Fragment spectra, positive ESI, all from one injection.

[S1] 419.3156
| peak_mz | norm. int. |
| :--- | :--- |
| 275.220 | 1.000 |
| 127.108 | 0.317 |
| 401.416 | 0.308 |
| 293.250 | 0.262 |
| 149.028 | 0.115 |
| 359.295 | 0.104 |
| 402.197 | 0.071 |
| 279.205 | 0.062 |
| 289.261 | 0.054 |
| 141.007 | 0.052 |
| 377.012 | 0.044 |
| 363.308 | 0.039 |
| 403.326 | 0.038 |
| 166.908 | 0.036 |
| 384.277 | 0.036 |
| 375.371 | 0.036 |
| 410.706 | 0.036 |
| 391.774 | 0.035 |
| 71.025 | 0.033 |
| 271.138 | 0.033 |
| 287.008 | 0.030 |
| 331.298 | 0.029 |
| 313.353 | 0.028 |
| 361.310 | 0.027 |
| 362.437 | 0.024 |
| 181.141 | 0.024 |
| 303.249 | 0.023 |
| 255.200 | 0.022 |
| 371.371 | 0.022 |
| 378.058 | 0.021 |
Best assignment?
Ion C26H43O4+, likely [M+H]+ of C26H42O4; structure open. A better scan would help confirm this. Estimated probability 0.80. RT 88.6 min.
Ranked candidates for C26H42O4 [M+H]+: Diisononyl phthalate, CC(C)CCCCCCOC(=O)c1ccccc1C(=O)OCCCCCCC(C)C: 0.30 | Octyl decyl phthalate, CCCCCCCCCCOC(=O)c1ccccc1C(=O)OCCCCCCCC: 0.03 | not listed: 0.67
Annotated peaks: 359.295 C24H39O2+ (loss of C2H4O2) | 293.250 C19H33O2+ (loss of C7H10O2) | 275.220 C15H31O4+ (loss of C11H12)

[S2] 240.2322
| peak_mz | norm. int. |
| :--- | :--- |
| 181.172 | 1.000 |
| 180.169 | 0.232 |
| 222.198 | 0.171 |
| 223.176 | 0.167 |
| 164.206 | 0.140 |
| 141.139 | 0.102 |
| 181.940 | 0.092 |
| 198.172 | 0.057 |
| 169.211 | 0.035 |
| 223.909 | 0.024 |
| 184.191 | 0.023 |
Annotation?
Tentative composition C15H30NO+. A better scan would help confirm this. Much of the strong signal is not assigned to this ion. RT 88.2 min.

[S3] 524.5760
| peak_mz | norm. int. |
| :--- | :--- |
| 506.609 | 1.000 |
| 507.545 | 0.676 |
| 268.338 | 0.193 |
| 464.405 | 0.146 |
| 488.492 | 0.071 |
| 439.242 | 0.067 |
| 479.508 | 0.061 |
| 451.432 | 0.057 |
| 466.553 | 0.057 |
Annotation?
Likely inorganic or metal-containing ion. A better scan would help confirm this. Estimated probability 0.75. RT 88.4 min.

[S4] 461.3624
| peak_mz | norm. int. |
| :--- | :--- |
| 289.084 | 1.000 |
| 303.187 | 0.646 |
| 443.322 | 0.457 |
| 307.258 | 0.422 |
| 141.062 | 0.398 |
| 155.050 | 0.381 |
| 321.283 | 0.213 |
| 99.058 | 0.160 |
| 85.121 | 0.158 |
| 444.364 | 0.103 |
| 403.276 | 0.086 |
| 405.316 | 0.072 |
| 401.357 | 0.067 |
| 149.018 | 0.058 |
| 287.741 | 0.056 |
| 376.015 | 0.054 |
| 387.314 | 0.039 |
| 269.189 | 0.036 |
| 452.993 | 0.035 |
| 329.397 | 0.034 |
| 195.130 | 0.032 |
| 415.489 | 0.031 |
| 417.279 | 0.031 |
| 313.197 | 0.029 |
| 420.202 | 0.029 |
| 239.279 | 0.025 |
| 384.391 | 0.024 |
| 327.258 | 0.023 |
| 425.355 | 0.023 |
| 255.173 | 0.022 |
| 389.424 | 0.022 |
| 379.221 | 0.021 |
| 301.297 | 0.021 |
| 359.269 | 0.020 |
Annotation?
Tentative composition C29H49O4+. A better scan would help confirm this. Much of the strong signal is not assigned to this ion. RT 88.2 min.

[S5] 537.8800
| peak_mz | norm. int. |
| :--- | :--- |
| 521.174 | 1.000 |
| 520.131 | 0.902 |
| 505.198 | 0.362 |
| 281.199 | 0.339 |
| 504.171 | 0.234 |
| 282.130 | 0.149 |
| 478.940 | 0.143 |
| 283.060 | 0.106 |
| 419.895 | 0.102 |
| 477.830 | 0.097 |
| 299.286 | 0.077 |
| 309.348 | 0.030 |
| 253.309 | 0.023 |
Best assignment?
Likely inorganic or metal-containing ion. A better scan would help confirm this. Estimated probability 0.78. RT 89.0 min.

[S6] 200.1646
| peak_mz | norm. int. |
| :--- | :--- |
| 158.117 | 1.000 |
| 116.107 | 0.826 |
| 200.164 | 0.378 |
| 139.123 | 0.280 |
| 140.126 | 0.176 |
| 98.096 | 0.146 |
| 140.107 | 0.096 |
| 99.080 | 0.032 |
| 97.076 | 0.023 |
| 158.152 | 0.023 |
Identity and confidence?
Ion C11H22NO2+, likely [M+H]+ of C11H21NO2; structure open. Estimated probability 0.74. RT 88.5 min.
Annotated peaks: 200.164 C11H22NO2+ (precursor) | 158.117 C8H16NO2+ (loss of C3H6) | 140.107 C8H14NO+ (loss of C3H8O) | 116.107 C6H14NO+ (loss of C5H8O) | 98.096 C6H12N+ (loss of C5H10O2)

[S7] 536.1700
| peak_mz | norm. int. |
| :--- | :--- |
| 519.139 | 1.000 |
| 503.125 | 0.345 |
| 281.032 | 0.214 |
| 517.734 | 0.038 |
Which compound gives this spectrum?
Likely siloxane background ion. A better scan would help confirm this. Estimated probability 0.93. RT 88.8 min.

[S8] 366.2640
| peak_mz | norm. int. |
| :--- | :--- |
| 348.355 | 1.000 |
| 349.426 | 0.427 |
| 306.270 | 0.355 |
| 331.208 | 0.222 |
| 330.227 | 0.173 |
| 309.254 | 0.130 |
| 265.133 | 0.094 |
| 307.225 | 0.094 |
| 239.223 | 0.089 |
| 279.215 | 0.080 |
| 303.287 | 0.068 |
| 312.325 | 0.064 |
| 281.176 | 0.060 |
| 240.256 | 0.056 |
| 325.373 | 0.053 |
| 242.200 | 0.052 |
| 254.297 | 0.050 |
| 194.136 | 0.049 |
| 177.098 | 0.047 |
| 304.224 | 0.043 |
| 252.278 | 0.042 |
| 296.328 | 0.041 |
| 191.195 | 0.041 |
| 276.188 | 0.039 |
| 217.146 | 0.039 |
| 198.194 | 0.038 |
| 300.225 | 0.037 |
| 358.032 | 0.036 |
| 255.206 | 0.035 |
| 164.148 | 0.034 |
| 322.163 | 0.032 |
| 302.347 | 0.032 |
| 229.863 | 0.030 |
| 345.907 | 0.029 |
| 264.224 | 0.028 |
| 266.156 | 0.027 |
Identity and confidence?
Tentative composition C21H36NO4+. A better scan would help confirm this. Much of the strong signal is not assigned to this ion. RT 87.9 min.

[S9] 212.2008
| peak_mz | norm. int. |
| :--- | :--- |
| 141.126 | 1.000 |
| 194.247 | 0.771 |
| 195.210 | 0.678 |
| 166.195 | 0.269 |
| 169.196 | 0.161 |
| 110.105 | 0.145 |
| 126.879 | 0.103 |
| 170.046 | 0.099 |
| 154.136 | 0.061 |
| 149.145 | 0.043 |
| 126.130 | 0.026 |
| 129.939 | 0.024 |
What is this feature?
Tentative composition C13H26NO+. Much of the strong signal is not assigned to this ion. RT 88.0 min.

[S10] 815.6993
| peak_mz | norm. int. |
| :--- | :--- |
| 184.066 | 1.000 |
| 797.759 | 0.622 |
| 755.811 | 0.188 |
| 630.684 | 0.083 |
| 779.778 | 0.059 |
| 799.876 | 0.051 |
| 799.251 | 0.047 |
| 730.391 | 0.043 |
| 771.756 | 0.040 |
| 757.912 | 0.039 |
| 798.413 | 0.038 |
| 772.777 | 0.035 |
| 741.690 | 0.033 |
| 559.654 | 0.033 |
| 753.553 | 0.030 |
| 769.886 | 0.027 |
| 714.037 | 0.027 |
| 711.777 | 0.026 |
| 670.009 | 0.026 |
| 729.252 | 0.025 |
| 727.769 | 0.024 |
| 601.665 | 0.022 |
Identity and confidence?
Tentatively the lipid SM 42:1;O2 (C47H95N2O6P, [M+H]+). A better scan would help confirm this. Estimated probability 0.52. RT 88.3 min.
Annotated peaks: 630.684 C44H88N+ (loss of C3H8NO6P)

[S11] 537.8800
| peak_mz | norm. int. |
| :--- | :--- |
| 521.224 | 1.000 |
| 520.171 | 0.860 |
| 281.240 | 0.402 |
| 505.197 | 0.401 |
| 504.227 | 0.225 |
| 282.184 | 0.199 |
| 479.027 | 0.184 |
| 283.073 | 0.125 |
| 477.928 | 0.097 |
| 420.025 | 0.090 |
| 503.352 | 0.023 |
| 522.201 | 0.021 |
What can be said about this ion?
Likely inorganic or metal-containing ion. A better scan would help confirm this. Estimated probability 0.78. RT 87.8 min.

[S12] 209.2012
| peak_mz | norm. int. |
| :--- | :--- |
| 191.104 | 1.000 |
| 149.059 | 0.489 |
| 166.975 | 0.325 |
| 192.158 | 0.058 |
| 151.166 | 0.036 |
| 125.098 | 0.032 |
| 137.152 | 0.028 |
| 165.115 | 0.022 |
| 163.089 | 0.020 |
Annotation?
Ion formula C13H25N2+; adduct and structure open. A better scan would help confirm this. Much of the strong signal is not assigned to this ion. RT 88.9 min.

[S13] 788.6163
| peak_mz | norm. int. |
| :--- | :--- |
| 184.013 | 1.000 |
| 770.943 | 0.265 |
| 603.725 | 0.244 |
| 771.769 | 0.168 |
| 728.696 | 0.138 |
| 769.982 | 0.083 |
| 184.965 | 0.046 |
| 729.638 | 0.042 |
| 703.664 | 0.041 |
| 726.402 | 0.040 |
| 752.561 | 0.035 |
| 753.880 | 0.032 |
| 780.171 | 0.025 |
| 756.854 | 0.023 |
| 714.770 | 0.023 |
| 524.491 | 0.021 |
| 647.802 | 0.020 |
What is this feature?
Tentative composition C44H87NO8P+. Estimated probability 0.56. RT 88.6 min.

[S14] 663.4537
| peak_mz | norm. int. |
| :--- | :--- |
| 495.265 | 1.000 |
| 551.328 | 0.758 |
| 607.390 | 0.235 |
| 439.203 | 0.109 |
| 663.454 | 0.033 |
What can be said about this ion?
Likely Tris(2,4-di-tert-butylphenyl)phosphate, CC(C)(C)c1ccc(OP(=O)(Oc2ccc(C(C)(C)C)cc2C(C)(C)C)Oc2ccc(C(C)(C)C)cc2C(C)(C)C)c(C(C)(C)C)c1 or a close isomer (C42H63O4P, [M+H]+). Likely class: Organic phosphoric acids and derivatives. Estimated probability 0.75. RT 88.5 min.
Ranked candidates for C42H63O4P [M+H]+: Tris(2,4-di-tert-butylphenyl)phosphate, CC(C)(C)c1ccc(OP(=O)(Oc2ccc(C(C)(C)C)cc2C(C)(C)C)Oc2ccc(C(C)(C)C)cc2C(C)(C)C)c(C(C)(C)C)c1: 0.49 | tris(3,5-ditert-butylphenyl) phosphate, CC(C)(C)c1cc(OP(=O)(Oc2cc(C(C)(C)C)cc(C(C)(C)C)c2)Oc2cc(C(C)(C)C)cc(C(C)(C)C)c2)cc(C(C)(C)C)c1: 0.04 | not listed: 0.47
Annotated peaks: 663.454 C42H64O4P+ (precursor) | 607.390 C38H56O4P+ (loss of C4H8) | 551.328 C34H48O4P+ (loss of C8H16) | 495.265 C30H40O4P+ (loss of C12H24) | 439.203 C26H32O4P+

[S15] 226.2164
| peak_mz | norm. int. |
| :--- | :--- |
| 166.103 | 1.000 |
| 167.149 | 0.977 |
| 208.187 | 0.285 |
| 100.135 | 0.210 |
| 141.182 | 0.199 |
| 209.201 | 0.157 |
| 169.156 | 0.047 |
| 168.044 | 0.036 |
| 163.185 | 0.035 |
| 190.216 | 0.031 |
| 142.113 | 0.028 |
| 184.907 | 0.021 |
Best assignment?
Ion formula C14H28NO+; adduct and structure open. A better scan would help confirm this. Much of the strong signal is not assigned to this ion. RT 88.1 min.

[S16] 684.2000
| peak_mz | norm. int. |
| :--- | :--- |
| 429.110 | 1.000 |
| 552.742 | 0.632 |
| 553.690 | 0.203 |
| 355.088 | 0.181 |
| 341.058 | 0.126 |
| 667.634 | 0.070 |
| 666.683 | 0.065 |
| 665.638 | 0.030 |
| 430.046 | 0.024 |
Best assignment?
Likely siloxane background ion. A better scan would help confirm this. Estimated probability 0.93. RT 88.3 min.

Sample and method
Species: Homo sapiens
Mass spectrometer: LTQ Orbitrap Velos
Study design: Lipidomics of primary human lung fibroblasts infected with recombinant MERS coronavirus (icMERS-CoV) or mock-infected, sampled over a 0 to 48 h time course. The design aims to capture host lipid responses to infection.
Time: 24 h
Method: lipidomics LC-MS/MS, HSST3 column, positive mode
Treatment: icMERS-CoV infection
Material: primary lung fibroblasts
Study: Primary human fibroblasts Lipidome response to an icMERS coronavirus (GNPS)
